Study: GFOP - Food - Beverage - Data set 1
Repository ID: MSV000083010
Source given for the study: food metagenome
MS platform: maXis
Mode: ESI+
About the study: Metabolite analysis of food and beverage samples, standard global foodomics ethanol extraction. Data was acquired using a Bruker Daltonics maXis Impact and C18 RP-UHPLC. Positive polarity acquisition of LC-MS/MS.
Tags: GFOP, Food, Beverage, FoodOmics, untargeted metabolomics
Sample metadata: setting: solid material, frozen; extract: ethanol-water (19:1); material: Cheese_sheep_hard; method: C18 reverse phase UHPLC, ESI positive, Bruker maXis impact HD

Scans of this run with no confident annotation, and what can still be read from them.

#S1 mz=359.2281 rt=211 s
strong (>30%): 86.096 [C5H12N+] 141.102 [C7H13N2O+] 155.117 [C8H15N2O+] 183.112 [C9H15N2O2+ (C7H16N2O3 lost)] 200.139 [C9H18N3O2+ (C7H13NO3 lost)]
medium (5-30%): 87.055 [C3H7N2O+] 98.023 [C4H4NO2+] 110.024 [C5H4NO2+] 113.106 [C6H13N2+] 132.101 [C6H14NO2+] 138.090 [C8H12NO+] 156.121 166.086 [C9H12NO2+ (C7H19N3O3 lost)] 171.112 [C8H15N2O2+ (C8H16N2O3 lost)] 201.142 228.134 [C10H18N3O3+ (C6H13NO2 lost)] 245.184 283.165 [C14H23N2O4+ (C2H8N2O lost)] 325.174
weak (<5%): 87.098 124.041 140.107 142.105 182.129 184.115 228.158 255.169 [C13H23N2O3+ (C3H8N2O2 lost)] 279.169 [C15H23N2O3+ (CH8N2O2 lost)]
Annotation?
Ion C16H31N4O5+, likely [M+H]+ of C16H30N4O5; structure open. Class: Polypeptides. Estimated probability 1.00.
Possible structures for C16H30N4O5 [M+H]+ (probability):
- Asn-Leu-Leu, CC(C)CC(NC(=O)C(CC(C)C)NC(=O)C(N)CC(N)=O)C(=O)O, p=0.30
- other, p=0.70

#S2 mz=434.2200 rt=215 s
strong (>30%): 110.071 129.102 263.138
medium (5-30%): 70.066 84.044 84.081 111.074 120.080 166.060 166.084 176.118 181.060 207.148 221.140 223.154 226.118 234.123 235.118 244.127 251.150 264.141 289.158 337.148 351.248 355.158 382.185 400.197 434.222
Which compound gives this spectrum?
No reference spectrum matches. No formula scored well. Low-mass fragments fit 120.080 C8H10N+, 110.071 C5H8N3+, 84.081 C5H10N+, 84.044 C4H6NO+, 70.066 C4H8N+.

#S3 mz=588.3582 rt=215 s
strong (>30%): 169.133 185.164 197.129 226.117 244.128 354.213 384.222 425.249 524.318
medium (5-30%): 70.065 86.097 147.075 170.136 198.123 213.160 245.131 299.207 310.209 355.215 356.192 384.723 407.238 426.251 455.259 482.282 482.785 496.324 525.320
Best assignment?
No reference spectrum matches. No formula scored well. Low-mass fragments fit 147.075 C5H11N2O3+, 86.097 C5H12N+, 70.065 C4H8N+.

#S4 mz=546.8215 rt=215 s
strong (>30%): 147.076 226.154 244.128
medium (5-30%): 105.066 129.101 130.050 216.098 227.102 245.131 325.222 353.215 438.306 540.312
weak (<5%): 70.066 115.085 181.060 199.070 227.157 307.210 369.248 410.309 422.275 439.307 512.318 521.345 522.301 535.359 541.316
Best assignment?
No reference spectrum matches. No formula scored well. Low-mass fragments fit 147.076 C5H11N2O3+, 130.050 C5H8NO3+, 105.066 C3H9N2O2+.

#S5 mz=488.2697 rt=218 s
strong (>30%): 86.096 [C5H12N+] 116.070 [C5H10NO2+] 136.075 [C8H10NO+] 185.165 [C10H21N2O+] 199.070 [C8H11N2O4+] 213.159 [C11H21N2O2+] 216.096 [C8H14N3O4+] 226.081 [C9H12N3O4+] 244.092 [C9H14N3O5+] 279.133 [C14H19N2O4+] 294.144 [C14H20N3O4+ (C7H18N2O4 lost)]
medium (5-30%): 84.044 [C4H6NO+] 102.055 [C4H8NO2+] 139.050 [C6H7N2O2+] 157.060 [C6H9N2O3+] 166.049 [C8H8NO3+] 181.060 [C8H9N2O3+] 183.112 [C9H15N2O2+] 198.087 [C8H12N3O3+] 200.138 [C9H18N3O2+] 209.055 [C9H9N2O4+] 227.067 [C9H11N2O5+] 228.133 [C10H18N3O3+] 245.095 245.185 [C12H25N2O3+] 295.147 311.170 312.154 [C14H22N3O5+ (C7H16N2O3 lost)]
Identity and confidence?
Ion C21H38N5O8+, likely [M+H]+ of C21H37N5O8; structure open. This scan alone may not settle the call. Estimated probability 0.91.
Possible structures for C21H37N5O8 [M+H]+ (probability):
- CC(C)CC(NC(=O)C(CC(C)C)NC(=O)C(CC(N)=O)NC(=O)C(N)CCC(=O)O)C(=O)O (in silico), p=0.06
- CCC(C)C(NC(=O)C(CC(N)=O)NC(=O)C(N)CCC(=O)O)C(=O)NC(CC(C)C)C(=O)O (in silico), p=0.04
- other, p=0.90

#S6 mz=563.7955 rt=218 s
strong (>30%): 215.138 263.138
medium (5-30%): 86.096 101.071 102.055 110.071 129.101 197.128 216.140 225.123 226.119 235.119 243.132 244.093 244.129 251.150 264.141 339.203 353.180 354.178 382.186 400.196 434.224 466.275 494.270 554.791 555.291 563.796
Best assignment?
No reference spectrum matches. No formula scored well. Low-mass fragments fit 102.055 C4H8NO2+, 101.071 C4H9N2O+, 86.096 C5H12N+.

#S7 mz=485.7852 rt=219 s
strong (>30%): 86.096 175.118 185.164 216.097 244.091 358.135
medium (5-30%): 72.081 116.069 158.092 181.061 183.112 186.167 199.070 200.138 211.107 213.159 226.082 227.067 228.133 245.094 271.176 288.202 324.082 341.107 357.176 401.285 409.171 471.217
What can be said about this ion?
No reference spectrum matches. No formula scored well. Low-mass fragments fit 158.092 C6H12N3O2+, 86.096 C5H12N+, 72.081 C4H10N+.

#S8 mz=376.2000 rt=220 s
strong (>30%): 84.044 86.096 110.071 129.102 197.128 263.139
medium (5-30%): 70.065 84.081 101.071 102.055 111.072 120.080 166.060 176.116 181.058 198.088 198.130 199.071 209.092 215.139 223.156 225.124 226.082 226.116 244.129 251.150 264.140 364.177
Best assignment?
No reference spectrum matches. No formula scored well. Low-mass fragments fit 120.080 C8H10N+, 102.055 C4H8NO2+, 101.071 C4H9N2O+, 86.096 C5H12N+, 84.081 C5H10N+, 84.044 C4H6NO+, 70.065 C4H8N+.

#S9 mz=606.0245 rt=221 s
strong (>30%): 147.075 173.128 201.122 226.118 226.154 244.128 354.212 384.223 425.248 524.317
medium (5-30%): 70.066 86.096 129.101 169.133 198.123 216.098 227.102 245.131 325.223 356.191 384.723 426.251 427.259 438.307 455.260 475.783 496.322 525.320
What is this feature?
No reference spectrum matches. No formula scored well. Low-mass fragments fit 147.075 C5H11N2O3+, 86.096 C5H12N+, 70.066 C4H8N+.

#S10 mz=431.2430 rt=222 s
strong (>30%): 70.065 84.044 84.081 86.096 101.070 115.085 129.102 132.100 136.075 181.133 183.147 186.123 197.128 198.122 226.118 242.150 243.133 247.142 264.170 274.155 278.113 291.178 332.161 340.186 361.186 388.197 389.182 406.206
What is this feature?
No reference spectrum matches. No formula scored well. Low-mass fragments fit 129.102 C6H13N2O+, 101.070 C4H9N2O+, 86.096 C5H12N+, 84.081 C5H10N+, 84.044 C4H6NO+, 70.065 C4H8N+.

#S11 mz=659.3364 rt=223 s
strong (>30%): 245.113
medium (5-30%): 217.133 [C13H17N2O+] 246.116 268.164 [C13H22N3O3+] 392.180 489.232 490.235
weak (<5%): 70.066 169.096 171.112 218.136 316.164 387.238 415.232 560.268 659.336 [C32H47N6O9+ precursor]
Which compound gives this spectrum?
Likely CC(NC(=O)C(N)C(C)C)C(=O)N1CCCC1C(=O)NC(Cc1ccccc1)C(=O)N1CCCC1C(=O)NC(CCC(=O)O)C(=O)O or a close isomer (C32H46N6O9, [M+H]+). Class: Carboxylic acids and derivatives. Estimated probability 0.80.
Possible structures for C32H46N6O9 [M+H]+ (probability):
- CC(NC(=O)C(N)C(C)C)C(=O)N1CCCC1C(=O)NC(Cc1ccccc1)C(=O)N1CCCC1C(=O)NC(CCC(=O)O)C(=O)O, p=0.80
- other, p=0.20

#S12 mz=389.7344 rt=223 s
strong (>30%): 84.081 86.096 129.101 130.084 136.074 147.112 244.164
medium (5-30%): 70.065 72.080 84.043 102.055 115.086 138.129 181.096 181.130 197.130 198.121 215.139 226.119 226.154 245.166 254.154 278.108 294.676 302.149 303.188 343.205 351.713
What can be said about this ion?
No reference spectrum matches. No formula scored well. Low-mass fragments fit 147.112 C6H15N2O2+, 115.086 C5H11N2O+, 102.055 C4H8NO2+, 86.096 C5H12N+, 84.081 C5H10N+, 72.080 C4H10N+, 70.065 C4H8N+.

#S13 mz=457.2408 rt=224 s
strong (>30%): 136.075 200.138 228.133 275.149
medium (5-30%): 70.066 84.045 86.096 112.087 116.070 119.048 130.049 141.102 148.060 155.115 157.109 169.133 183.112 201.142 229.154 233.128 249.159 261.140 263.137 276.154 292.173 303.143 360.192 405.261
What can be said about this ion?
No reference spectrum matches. No formula scored well. Low-mass fragments fit 141.102 C7H13N2O+, 130.049 C5H8NO3+, 116.070 C5H10NO2+, 86.096 C5H12N+.

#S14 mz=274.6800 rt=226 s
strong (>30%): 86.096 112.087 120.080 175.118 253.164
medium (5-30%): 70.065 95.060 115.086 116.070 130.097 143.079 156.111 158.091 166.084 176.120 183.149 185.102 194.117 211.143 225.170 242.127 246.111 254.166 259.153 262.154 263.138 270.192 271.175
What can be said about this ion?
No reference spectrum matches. No formula scored well. Low-mass fragments fit 70.065 C4H8N+.

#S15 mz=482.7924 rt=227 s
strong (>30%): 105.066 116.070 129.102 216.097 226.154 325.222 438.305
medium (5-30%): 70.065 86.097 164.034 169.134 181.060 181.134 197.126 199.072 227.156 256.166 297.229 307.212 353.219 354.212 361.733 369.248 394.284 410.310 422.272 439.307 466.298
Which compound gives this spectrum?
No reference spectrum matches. No formula scored well. Low-mass fragments fit 116.070 C5H10NO2+, 86.097 C5H12N+, 70.065 C4H8N+.

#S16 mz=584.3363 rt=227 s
strong (>30%): 86.095 129.102 [C6H13N2O+] 226.118 [C10H16N3O3+] 226.155 [C11H20N3O2+] 243.107 244.127 [C8H16N6O3+•] 279.132 311.170 354.213 356.191 453.280 [C21H37N6O5+ (C5H9NO3 lost)] 552.347
medium (5-30%): 70.065 [C4H8N+] 101.071 [C4H9N2O+] 147.076 [C5H11N2O3+] 198.087 [C8H12N3O3+] 225.096 [C8H17O7+] 226.082 [C9H12N3O4+] 328.198 338.183 339.167 [C15H23N4O5+] 357.192 384.220 [C12H30N7O7+] 398.237 432.268 [C20H38N3O7+ (C6H8N4O lost)] 438.307 469.273 [C21H37N6O6+ (C5H9NO2 lost)] 553.351
Which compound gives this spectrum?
Tentative composition C26H46N7O8+. This scan alone may not settle the call. Estimated probability 0.58.

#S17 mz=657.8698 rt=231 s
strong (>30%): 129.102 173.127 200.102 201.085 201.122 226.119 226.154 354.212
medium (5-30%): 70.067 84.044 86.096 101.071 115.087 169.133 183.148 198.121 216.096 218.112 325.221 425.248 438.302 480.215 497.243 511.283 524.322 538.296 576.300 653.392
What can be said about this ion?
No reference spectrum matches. No formula scored well. Low-mass fragments fit 115.087 C5H11N2O+, 101.071 C4H9N2O+, 86.096 C5H12N+, 84.044 C4H6NO+.

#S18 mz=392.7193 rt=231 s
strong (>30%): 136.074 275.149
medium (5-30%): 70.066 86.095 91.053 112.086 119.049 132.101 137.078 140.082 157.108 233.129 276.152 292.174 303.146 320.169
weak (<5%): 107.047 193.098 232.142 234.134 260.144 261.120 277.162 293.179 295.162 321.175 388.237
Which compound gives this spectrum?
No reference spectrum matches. No formula scored well. Low-mass fragments fit 157.108 C6H13N4O+, 70.066 C4H8N+.

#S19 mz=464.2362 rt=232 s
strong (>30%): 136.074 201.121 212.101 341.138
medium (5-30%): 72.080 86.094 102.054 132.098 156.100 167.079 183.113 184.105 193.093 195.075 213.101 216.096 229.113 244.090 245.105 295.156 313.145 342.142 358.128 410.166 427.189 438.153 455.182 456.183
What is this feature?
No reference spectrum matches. No formula scored well. Low-mass fragments fit 102.054 C4H8NO2+, 72.080 C4H10N+.
